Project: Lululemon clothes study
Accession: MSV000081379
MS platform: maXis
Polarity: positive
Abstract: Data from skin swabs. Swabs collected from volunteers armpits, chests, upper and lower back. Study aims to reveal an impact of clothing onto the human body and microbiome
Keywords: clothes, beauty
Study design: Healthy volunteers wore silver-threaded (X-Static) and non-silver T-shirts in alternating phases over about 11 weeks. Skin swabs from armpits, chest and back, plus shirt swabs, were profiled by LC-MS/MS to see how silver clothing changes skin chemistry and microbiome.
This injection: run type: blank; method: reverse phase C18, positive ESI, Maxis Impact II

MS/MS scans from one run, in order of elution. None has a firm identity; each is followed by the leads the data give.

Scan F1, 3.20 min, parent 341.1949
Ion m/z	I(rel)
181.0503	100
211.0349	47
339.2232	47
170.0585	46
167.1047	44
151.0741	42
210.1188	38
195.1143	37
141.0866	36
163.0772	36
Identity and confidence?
Ion formula probably C18H29O6+. This spectrum alone may not be enough to confirm it. Some main peaks are unassigned, so the spectrum may be mixed.

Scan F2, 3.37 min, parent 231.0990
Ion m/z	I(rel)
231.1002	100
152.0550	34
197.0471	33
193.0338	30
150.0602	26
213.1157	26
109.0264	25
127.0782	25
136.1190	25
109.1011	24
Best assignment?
The ion is C12H16NaO3+. Another ion of the same compound would help confirm this. Some main peaks are unassigned, so the spectrum may be mixed.

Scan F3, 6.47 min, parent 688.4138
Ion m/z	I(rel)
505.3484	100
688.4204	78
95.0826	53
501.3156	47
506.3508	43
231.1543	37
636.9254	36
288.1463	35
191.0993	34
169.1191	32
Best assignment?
Likely the lipid PC 25:1;O2 (C33H64NO10P, [M+Na]+). Another ion of the same compound would help confirm this.
Peak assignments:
- m/z 688.4204 C33H64NNaO10P+ (precursor)
- m/z 169.1191 C8H18NaO2+

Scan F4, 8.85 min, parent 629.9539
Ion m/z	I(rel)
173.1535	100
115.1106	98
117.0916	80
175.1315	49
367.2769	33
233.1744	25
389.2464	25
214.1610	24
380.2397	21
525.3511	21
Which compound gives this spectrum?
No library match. No formula scored well.
